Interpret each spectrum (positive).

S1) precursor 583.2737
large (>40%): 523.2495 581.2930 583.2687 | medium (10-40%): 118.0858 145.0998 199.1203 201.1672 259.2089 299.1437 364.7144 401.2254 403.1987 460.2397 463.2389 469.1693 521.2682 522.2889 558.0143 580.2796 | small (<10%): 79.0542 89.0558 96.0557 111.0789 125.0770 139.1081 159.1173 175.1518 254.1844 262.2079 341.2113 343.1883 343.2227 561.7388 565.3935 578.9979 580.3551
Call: Ion formula probably C27H44NaO12+. This scan alone may not settle the call. It comes off at 5.4 min.

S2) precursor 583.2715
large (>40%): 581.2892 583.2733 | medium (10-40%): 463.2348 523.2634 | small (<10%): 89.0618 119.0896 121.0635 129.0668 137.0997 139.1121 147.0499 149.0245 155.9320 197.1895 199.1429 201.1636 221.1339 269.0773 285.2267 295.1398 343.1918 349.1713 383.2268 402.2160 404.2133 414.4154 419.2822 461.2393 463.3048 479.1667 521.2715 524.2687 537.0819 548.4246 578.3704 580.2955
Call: Ion formula probably C27H44NaO12+. This scan alone may not settle the call. It comes off at 5.4 min.

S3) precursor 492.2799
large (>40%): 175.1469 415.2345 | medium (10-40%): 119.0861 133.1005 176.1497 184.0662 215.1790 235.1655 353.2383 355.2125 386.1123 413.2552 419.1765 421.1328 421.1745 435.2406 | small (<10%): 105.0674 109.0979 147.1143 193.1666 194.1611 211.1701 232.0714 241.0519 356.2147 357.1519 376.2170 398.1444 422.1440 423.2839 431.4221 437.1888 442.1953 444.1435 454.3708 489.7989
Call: Composition C23H42NO10+; not identified further. This scan alone may not settle the call. It comes off at 5.4 min.

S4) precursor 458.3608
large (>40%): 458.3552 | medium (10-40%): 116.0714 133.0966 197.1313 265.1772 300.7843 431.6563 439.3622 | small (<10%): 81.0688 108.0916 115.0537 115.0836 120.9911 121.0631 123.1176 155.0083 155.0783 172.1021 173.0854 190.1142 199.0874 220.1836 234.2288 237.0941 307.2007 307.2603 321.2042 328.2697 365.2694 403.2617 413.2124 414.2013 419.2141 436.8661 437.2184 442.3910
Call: By mass alone: 133.0966 C5H13N2O2+, 123.1176 C9H15+, 116.0714 C5H10NO2+, 115.0537 C9H7+. No formula scored well. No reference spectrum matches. It comes off at 5.5 min.

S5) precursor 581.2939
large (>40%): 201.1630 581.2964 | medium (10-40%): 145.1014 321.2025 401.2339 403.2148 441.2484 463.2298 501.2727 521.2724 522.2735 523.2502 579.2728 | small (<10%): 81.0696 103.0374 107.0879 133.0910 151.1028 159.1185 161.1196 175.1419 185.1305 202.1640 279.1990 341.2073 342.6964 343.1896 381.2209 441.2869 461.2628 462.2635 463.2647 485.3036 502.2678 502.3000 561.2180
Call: Mass differences fit C2H4O2 to 521.2724. By mass alone: 145.1014 C11H13+, 81.0696 C6H9+. No formula scored well. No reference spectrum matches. It comes off at 5.5 min.

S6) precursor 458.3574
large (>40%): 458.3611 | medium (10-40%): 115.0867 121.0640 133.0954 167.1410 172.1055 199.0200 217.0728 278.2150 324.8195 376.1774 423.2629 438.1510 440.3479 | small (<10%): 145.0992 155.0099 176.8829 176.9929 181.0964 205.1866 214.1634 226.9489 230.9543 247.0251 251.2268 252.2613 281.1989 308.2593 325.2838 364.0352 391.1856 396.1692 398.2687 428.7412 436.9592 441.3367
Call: Mass differences fit H2O to 440.3479. By mass alone: 115.0867 C5H11N2O+. No formula scored well. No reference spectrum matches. It comes off at 5.5 min.

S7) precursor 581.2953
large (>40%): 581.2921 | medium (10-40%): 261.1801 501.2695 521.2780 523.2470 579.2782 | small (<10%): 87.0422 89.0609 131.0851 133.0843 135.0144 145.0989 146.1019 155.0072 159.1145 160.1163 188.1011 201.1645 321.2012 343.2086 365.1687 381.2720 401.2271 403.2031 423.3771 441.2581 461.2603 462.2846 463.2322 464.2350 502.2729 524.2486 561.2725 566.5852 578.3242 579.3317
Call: Ion formula probably C28H46NaO11+. This scan alone may not settle the call. It comes off at 5.5 min.

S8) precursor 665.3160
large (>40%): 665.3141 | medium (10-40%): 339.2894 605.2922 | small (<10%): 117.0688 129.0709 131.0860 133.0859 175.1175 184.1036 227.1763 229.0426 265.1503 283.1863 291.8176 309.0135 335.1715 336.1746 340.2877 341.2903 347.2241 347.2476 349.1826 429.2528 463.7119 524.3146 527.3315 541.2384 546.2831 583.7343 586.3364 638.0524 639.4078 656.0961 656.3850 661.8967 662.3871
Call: Ion formula probably C32H50NaO13+. This scan alone may not settle the call. It comes off at 5.5 min.

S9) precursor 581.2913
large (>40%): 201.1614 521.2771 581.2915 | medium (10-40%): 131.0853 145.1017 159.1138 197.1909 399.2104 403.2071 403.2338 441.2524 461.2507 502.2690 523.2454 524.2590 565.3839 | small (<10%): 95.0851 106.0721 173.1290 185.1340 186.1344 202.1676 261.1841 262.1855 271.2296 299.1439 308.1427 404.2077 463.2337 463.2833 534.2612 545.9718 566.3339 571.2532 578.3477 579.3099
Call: Ion formula probably C28H46NaO11+. This scan alone may not settle the call. It comes off at 5.5 min.

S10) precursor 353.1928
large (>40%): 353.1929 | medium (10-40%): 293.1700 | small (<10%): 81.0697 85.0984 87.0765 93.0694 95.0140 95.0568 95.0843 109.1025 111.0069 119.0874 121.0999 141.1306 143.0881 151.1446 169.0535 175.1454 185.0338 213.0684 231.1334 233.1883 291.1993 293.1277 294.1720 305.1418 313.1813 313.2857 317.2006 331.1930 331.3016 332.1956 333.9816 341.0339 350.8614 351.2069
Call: Ion formula probably C17H30NaO6+. It comes off at 5.5 min.

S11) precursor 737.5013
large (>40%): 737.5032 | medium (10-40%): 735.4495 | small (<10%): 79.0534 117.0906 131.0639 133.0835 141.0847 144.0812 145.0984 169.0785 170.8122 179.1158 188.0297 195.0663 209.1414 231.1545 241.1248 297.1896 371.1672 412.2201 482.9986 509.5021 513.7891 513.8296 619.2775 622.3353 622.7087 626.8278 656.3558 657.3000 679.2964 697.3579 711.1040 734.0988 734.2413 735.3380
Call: Composition C36H74NaO13+; not identified further. This ion alone may not settle the call. It comes off at 5.5 min.

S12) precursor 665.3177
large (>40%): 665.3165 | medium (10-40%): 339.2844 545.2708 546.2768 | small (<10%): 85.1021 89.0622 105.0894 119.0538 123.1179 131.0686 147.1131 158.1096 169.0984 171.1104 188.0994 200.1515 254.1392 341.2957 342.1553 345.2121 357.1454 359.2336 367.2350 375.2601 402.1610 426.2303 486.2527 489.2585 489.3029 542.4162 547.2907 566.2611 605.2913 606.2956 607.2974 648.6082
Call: Ion formula probably C32H50NaO13+. This scan alone may not settle the call. It comes off at 5.5 min.

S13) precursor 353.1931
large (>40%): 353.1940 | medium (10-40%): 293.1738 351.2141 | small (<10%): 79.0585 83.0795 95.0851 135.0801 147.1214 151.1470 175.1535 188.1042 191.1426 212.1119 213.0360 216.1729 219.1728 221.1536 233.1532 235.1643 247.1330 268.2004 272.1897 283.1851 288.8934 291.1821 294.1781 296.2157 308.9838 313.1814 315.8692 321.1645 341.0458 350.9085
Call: Ion formula probably C17H30NaO6+. (p = 0.60). It comes off at 5.5 min.
Peak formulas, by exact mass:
- 95.0851 C7H11+
- 135.0801 C9H11O+
- 151.1470 C11H19+
- 191.1426 C13H19O+
- 213.0360 C7H10NaO6+
- 221.1536 C14H21O2+
- 233.1532 C15H21O2+
- 247.1330 C15H19O3+
- 293.1738 C17H25O4+ (H5NaO2 lost)
- 353.1940 precursor

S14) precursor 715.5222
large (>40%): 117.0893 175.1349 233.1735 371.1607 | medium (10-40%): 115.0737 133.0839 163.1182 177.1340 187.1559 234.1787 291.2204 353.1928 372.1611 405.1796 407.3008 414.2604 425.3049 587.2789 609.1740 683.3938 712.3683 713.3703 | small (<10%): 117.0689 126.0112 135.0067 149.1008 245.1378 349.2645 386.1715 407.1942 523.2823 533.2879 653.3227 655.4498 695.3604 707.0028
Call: Composition C36H75O13+; not identified further. This scan alone may not settle the call. Much of the strong signal is not assigned to this ion. It comes off at 5.5 min.

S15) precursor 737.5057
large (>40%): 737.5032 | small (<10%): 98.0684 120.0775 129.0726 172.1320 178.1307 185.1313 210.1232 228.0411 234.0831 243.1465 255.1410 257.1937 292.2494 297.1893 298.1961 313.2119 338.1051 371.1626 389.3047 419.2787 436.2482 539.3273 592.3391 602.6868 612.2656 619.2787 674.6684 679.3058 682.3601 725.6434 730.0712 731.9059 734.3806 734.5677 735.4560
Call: Ion formula probably C36H74NaO13+. This ion alone may not settle the call. It comes off at 5.5 min.

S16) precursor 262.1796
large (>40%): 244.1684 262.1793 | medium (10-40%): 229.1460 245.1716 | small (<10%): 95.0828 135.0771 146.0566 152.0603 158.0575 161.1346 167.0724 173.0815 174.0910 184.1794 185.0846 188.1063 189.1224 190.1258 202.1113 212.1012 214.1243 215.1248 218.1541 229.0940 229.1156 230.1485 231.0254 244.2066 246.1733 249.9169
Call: Ion formula probably C16H24NO2+. This scan alone may not settle the call. (p = 0.84). It comes off at 5.6 min.
Peak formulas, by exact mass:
- 229.1460 C15H19NO+•
- 244.1684 C16H22NO+ (H2O lost)
- 262.1793 precursor

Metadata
Species: Homo sapiens
MS platform: maXis impact HD
Study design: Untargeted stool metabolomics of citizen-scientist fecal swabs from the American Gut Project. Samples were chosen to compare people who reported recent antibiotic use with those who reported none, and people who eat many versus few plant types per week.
Method: reverse-phase C18 LC-MS, maXis Impact HD qTOF
Extract: 90% ethanol-water
Material: stool (fecal swab)
Data set: American Gut Phase 1 - Metabolomics
